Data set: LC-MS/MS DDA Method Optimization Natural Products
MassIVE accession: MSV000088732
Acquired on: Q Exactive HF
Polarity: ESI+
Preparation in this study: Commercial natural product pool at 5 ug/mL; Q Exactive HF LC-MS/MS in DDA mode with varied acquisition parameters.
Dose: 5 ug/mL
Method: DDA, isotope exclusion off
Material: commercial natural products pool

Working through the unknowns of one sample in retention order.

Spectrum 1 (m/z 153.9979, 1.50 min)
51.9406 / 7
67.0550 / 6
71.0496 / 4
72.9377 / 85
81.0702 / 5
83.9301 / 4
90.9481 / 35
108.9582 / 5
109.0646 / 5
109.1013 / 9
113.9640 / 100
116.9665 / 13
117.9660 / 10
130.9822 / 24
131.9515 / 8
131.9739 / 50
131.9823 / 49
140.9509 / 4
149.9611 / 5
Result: Reads as inorganic or metal-containing ion. Estimated probability 0.80.

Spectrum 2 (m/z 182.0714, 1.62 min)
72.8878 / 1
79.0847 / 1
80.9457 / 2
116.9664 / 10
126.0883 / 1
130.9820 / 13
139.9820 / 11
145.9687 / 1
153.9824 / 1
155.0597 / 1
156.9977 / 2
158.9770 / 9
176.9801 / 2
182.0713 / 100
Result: Reads as inorganic or metal-containing ion. Estimated probability 0.80.

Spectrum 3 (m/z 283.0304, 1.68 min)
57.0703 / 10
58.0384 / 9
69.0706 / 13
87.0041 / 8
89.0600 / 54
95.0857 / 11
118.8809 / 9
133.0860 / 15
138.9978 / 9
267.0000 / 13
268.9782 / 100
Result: Reads as inorganic or metal-containing ion. This scan alone may not settle the call. Estimated probability 0.78.

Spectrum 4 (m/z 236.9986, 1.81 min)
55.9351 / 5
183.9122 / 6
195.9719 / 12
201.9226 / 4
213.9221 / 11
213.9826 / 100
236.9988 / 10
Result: Reads as inorganic or metal-containing ion. Estimated probability 0.80.

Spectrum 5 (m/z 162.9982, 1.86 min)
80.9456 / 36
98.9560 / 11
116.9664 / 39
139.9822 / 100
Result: Reads as inorganic or metal-containing ion. Estimated probability 0.80.

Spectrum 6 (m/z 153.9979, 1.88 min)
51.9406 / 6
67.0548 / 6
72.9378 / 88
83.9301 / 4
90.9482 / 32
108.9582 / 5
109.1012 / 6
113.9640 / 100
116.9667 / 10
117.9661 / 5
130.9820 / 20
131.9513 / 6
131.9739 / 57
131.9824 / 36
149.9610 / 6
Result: Reads as inorganic or metal-containing ion. Estimated probability 0.80.

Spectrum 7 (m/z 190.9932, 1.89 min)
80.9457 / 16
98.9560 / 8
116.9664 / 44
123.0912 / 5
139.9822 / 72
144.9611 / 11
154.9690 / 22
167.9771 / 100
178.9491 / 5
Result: Reads as inorganic or metal-containing ion. Estimated probability 0.80.

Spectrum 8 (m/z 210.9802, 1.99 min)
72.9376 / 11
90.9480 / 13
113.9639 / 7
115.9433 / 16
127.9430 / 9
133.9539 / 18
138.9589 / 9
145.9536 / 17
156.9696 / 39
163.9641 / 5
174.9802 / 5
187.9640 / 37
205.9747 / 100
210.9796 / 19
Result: Reads as inorganic or metal-containing ion. Estimated probability 0.80.

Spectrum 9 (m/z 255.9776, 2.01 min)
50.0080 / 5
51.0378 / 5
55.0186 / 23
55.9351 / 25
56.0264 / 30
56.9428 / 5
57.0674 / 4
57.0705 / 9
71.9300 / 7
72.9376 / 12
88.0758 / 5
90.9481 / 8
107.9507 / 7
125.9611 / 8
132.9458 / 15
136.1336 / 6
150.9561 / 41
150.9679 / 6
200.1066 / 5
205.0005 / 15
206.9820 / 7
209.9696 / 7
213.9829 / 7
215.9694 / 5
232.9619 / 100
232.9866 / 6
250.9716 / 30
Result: Reads as inorganic or metal-containing ion. Estimated probability 0.80.

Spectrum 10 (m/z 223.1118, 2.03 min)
69.0341 / 8 <C4H5O+ (loss of C12H10)>
117.0703 / 9 <C9H9+ (loss of C7H6O)>
133.0648 / 5 <C9H9O+ (loss of C7H6)>
145.0645 / 4 <C10H9O+ (loss of C6H6)>
155.0856 / 18 <C12H11+ (loss of C4H4O)>
156.0934 / 8
167.0862 / 8 <C13H11+ (loss of C3H4O)>
169.1011 / 24 <C13H13+ (loss of C3H2O)>
179.0861 / 8 <C14H11+ (loss of C2H4O)>
181.0647 / 7 <C13H9O+ (loss of C3H6)>
181.1011 / 11 <C14H13+ (loss of C2H2O)>
182.1094 / 26 <C14H14+•>
183.0804 / 11 <C13H11O+ (loss of C3H4)>
183.1170 / 7
192.0935 / 28 <C15H12+•>
195.0806 / 39 <C14H11O+ (loss of C2H4)>
195.1135 / 6
196.0883 / 23 <C14H12O+•>
197.0970 / 21 <C14H13O+ (loss of C2H2)>
197.1325 / 41
207.1169 / 67
209.0961 / 5 <C15H13O+ (loss of CH2)>
210.1039 / 100 <C15H14O+•>
223.1122 / 5 <C16H15O+ (precursor)>
Result: Tentative composition C16H15O+. Estimated probability 0.76.

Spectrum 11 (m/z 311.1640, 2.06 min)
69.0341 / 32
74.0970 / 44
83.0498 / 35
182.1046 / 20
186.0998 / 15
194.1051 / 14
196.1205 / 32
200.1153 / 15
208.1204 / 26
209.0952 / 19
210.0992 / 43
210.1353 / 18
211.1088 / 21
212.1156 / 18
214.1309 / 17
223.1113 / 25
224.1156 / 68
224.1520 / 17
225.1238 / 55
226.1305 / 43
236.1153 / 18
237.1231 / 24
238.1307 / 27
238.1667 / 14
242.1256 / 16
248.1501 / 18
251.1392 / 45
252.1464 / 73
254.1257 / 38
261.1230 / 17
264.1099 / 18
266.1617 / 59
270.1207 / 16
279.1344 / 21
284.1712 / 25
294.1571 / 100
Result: Composition C20H23O3+; not identified further. This scan alone may not settle the call. Some main peaks are unassigned, so the spectrum may be mixed.

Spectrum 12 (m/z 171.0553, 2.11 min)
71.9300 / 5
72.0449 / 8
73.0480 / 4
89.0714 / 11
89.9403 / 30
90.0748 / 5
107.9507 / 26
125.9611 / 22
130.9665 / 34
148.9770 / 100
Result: Low-mass fragments fit 89.0714 C3H9N2O+. No formula scored well. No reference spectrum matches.

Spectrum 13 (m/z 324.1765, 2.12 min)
68.0501 / 4 <C4H6N+>
74.0970 / 11 <C4H12N+>
84.0451 / 9 <C4H6NO+>
102.0551 / 12 <C4H8NO2+>
115.0392 / 4 <C5H7O3+>
144.0658 / 20 <C6H10NO3+ (loss of C6H16N2O4)>
145.0974 / 12 <C6H13N2O2+ (loss of C6H13NO5)>
162.0762 / 24 <C6H12NO4+ (loss of C6H14N2O3)>
163.1078 / 100 <C6H15N2O3+ (loss of C6H11NO4)>
205.1183 / 7 <C8H17N2O4+ (loss of C4H9NO3)>
217.9985 / 12
303.3215 / 5
Result: C12H26N3O7+; most likely C12H25N3O7 as [M+H]+. No structure assigned. Likely class: Organooxygen compounds. Estimated probability 0.97.
Ranked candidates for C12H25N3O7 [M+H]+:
- 4-O-(6-Amino-6-deoxy-glucopyranosyl)-2-deoxy-streptamine, NCC1OC(OC2C(N)CC(N)C(O)C2O)C(O)C(O)C1O (0.27)
- Paromamine, NC1CC(N)C(OC2OC(CO)C(O)C(O)C2N)C(O)C1O (0.21)
- Tobramycin, fragment AB or degraded, NC1CC(N)C(OC2OC(CO)C(O)C(N)C2O)C(O)C1O (0.10)
- something else (0.42)

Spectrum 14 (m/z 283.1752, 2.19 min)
57.0707 / 11 <C4H9+>
69.0706 / 14 <C5H9+>
74.1004 / 8
83.0860 / 10 <C6H11+>
84.0207 / 5
89.0603 / 100 <C4H9O2+ (piece *CCOCCO)>
133.0863 / 28 <C6H13O3+ (piece *CCOCCOCCO)>
151.9676 / 5
268.9781 / 55
Result: [M+H]+ of C12H26O7, probably Hexaethylene glycol, OCCOCCOCCOCCOCCOCCO. Likely class: Organooxygen compounds. Estimated probability 0.88.
Ranked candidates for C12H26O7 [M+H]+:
- Hexaethylene glycol, OCCOCCOCCOCCOCCOCCO (0.88)
- something else (0.12)

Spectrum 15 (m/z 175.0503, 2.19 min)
59.0497 / 1
105.0699 / 1
128.9865 / 3
129.0451 / 2 <C8H5N2+ (loss of CH2O2)>
129.0568 / 2
132.0446 / 10 <C8H6NO+ (loss of HNCO)>
133.0402 / 2 <C7H5N2O+ (loss of C2H2O)>
134.0239 / 2 <C7H4NO2+ (loss of C2H3N)>
147.0553 / 29 <C8H7N2O+ (loss of CO)>
151.9379 / 2
152.0032 / 2
157.0397 / 4 <C9H5N2O+ (loss of H2O)>
160.0400 / 3
160.0630 / 14
161.0470 / 2
175.0503 / 100 <C9H7N2O2+ (precursor)>
Result: [M+H]+ of C9H6N2O2, probably Toluene diisocyanate, Cc1ccc(N=C=O)cc1N=C=O. Estimated probability 0.73.
Ranked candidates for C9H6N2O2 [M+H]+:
- Toluene diisocyanate, Cc1ccc(N=C=O)cc1N=C=O (0.73)
- toluene 2,6-diisocyanate, Cc1c(N=C=O)cccc1N=C=O (0.11)
- something else (0.16)

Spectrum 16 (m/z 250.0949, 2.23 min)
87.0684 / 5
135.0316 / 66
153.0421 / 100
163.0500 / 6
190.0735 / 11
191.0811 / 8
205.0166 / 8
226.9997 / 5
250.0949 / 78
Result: Probably not a sample metabolite as such: calcium adduct ion, CaC6H18N4O4+. Estimated probability 0.62.
